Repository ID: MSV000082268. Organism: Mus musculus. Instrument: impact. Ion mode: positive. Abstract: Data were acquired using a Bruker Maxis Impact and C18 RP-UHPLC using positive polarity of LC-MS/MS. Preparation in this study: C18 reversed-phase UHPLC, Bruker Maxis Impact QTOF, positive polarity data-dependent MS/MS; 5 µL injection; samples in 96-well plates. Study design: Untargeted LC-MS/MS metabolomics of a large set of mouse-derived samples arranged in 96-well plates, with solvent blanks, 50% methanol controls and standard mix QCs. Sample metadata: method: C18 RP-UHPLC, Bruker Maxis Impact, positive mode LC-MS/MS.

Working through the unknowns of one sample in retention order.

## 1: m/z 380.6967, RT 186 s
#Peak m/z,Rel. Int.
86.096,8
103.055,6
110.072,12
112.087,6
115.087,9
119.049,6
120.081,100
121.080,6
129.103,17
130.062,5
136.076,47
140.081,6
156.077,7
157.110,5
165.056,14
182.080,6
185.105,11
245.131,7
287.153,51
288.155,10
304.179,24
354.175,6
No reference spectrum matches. No formula scored well. Fragments with one fitting formula: 120.081 C8H10N+, 115.087 C5H11N2O+, 103.055 C8H7+, 86.096 C5H12N+. Possible markers: 120.081 (phenylalanine immonium).

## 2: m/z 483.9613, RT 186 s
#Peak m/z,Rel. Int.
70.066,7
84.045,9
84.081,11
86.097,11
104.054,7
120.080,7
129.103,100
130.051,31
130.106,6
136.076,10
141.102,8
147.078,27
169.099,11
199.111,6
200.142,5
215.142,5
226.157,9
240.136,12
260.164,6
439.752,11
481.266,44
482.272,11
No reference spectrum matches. No formula scored well. Fragments with one fitting formula: 120.080 C8H10N+, 86.097 C5H12N+, 84.081 C5H10N+, 84.045 C4H6NO+, 70.066 C4H8N+.

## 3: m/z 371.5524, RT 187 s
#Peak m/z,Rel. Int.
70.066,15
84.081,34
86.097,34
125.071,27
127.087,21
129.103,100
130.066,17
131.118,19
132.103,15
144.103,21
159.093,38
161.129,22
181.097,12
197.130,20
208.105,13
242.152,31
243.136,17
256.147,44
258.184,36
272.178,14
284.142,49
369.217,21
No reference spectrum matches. No formula scored well. Fragments with one fitting formula: 131.118 C6H15N2O+, 130.066 C9H8N+, 125.071 C6H9N2O+, 86.097 C5H12N+, 84.081 C5H10N+, 70.066 C4H8N+. Possible markers: 130.066 (indole methylene), 86.097 (leucine or isoleucine immonium), 84.081 (lysine or pipecolate immonium).

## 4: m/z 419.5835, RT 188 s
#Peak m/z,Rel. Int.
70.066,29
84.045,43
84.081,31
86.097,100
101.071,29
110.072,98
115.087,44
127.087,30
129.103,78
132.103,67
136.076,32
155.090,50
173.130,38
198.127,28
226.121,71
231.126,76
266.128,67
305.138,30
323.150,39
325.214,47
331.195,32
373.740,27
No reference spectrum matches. No formula scored well. Fragments with one fitting formula: 136.076 C8H10NO+, 132.103 C6H14NO2+, 127.087 C6H11N2O+, 115.087 C5H11N2O+, 101.071 C4H9N2O+, 86.097 C5H12N+, 84.081 C5H10N+, 84.045 C4H6NO+. Possible markers: 136.076 (tyrosine immonium), 86.097 (leucine or isoleucine immonium), 84.081 (lysine or pipecolate immonium).

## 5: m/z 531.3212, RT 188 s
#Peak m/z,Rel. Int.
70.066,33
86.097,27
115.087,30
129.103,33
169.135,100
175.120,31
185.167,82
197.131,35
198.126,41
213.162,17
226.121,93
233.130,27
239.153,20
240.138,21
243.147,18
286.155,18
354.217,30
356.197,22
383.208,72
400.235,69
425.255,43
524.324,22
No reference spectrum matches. No formula scored well. Fragments with one fitting formula: 115.087 C5H11N2O+, 86.097 C5H12N+, 70.066 C4H8N+. Possible markers: 86.097 (leucine or isoleucine immonium), 70.066 (proline immonium).

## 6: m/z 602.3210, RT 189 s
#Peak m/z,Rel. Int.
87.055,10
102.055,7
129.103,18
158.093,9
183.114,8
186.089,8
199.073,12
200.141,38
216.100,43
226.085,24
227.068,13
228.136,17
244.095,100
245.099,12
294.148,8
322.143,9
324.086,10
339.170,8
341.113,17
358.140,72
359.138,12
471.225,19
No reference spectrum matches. No formula scored well. Fragments with one fitting formula: 102.055 C4H8NO2+, 87.055 C3H7N2O+.

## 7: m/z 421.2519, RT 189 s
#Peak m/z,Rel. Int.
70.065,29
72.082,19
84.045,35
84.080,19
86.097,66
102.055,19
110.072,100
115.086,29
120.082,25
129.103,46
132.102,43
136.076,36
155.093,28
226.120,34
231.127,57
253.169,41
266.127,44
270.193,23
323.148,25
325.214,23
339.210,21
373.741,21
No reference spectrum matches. No formula scored well. Fragments with one fitting formula: 136.076 C8H10NO+, 132.102 C6H14NO2+, 120.082 C8H10N+, 115.086 C5H11N2O+, 102.055 C4H8NO2+, 86.097 C5H12N+, 84.080 C5H10N+, 84.045 C4H6NO+, 70.065 C4H8N+. Possible markers: 136.076 (tyrosine immonium), 120.082 (phenylalanine immonium), 86.097 (leucine or isoleucine immonium).

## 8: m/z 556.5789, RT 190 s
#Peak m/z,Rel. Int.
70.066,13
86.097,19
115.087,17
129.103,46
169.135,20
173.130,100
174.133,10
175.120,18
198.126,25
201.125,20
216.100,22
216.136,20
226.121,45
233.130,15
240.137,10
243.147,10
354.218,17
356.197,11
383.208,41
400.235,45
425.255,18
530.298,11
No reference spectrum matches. No formula scored well. Fragments with one fitting formula: 115.087 C5H11N2O+, 86.097 C5H12N+, 70.066 C4H8N+. Possible markers: 86.097 (leucine or isoleucine immonium).

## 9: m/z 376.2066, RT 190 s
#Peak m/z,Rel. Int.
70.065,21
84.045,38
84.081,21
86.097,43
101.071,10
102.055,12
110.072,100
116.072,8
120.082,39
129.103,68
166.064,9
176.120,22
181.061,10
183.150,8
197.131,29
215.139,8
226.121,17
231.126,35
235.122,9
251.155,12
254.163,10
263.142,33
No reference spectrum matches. No formula scored well. Fragments with one fitting formula: 120.082 C8H10N+, 116.072 C5H10NO2+, 102.055 C4H8NO2+, 101.071 C4H9N2O+, 86.097 C5H12N+, 84.081 C5H10N+, 84.045 C4H6NO+, 70.065 C4H8N+. Possible markers: 120.082 (phenylalanine immonium), 86.097 (leucine or isoleucine immonium), 84.081 (lysine or pipecolate immonium).

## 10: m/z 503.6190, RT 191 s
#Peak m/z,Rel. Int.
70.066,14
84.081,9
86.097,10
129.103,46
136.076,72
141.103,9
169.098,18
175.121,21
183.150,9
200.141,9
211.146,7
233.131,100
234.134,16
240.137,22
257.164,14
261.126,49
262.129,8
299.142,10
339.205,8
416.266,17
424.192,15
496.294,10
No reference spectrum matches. No formula scored well. Fragments with one fitting formula: 141.103 C7H13N2O+, 136.076 C8H10NO+, 86.097 C5H12N+, 84.081 C5H10N+, 70.066 C4H8N+. Possible markers: 136.076 (tyrosine immonium).

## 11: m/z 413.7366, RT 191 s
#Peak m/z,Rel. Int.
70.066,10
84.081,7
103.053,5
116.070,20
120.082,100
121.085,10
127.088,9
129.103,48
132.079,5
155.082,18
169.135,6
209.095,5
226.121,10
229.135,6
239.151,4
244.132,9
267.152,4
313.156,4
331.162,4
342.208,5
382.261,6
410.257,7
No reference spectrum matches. No formula scored well. Fragments with one fitting formula: 120.082 C8H10N+, 116.070 C5H10NO2+, 84.081 C5H10N+, 70.066 C4H8N+. Possible markers: 120.082 (phenylalanine immonium).

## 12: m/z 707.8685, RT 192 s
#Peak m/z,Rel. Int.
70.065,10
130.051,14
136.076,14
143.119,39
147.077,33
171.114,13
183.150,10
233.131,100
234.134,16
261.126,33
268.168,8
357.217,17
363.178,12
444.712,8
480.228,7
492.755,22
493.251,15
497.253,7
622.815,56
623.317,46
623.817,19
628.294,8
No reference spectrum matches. No formula scored well. Fragments with one fitting formula: 143.119 C7H15N2O+, 136.076 C8H10NO+, 70.065 C4H8N+.

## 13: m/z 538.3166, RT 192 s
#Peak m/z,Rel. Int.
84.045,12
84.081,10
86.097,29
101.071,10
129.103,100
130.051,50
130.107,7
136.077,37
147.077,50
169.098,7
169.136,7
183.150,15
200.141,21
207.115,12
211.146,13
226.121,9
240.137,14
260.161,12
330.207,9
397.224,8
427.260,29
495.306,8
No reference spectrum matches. No formula scored well. Fragments with one fitting formula: 101.071 C4H9N2O+, 86.097 C5H12N+, 84.081 C5H10N+, 84.045 C4H6NO+. Possible markers: 86.097 (leucine or isoleucine immonium).

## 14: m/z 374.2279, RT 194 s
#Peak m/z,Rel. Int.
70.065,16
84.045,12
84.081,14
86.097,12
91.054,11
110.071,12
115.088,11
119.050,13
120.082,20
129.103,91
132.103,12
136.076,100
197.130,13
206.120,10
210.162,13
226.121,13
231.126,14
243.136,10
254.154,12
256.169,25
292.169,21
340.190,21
Ion formula probably C17H32N3O6+. This scan alone may not settle the call. Estimated probability 0.70.
Fragment ions: 70.065: C4H8N+; 84.045: C4H6NO+; 84.081: C5H10N+; 86.097: C5H12N+; 91.054: C7H7+; 110.071: C5H8N3+; 115.088: C5H11N2O+; 119.050: C8H7O+; 120.082: C8H10N+; 132.103: C6H14NO2+; 136.076: C8H10NO+; 226.121: C15H16NO+; 231.126: C14H17NO2+•; 243.136: C16H19O2+
Candidates for C17H31N3O6 [M+H]+, with the chance of each: 0.10 Ile-Glu-Ile, CCC(C)C(N)C(=O)NC(CCC(=O)O)C(=O)NC(C(=O)O)C(C)CC; 0.08 Ile-Glu-Leu, CCC(C)C(N)C(=O)NC(CCC(=O)O)C(=O)NC(CC(C)C)C(=O)O; 0.06 Leu-Glu-Ile, CCC(C)C(NC(=O)C(CCC(=O)O)NC(=O)C(N)CC(C)C)C(=O)O; 0.05 Leu-Glu-Leu, CC(C)CC(N)C(=O)NC(CCC(=O)O)C(=O)NC(CC(C)C)C(=O)O; 0.71 something else

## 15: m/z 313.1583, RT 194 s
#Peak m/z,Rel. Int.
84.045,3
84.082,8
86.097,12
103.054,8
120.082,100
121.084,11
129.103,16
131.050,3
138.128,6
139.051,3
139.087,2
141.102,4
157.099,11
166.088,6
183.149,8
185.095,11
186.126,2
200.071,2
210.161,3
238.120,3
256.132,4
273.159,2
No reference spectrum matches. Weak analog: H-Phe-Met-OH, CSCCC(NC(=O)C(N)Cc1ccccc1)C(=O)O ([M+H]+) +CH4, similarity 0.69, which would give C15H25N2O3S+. Ranked ion formulas (unconfirmed): C15H25N2O3S+ (score 0.16, explains 70%). Fragments with one fitting formula: 138.128 C9H16N+, 120.082 C8H10N+, 103.054 C8H7+, 86.097 C5H12N+. Possible markers: 120.082 (phenylalanine immonium).
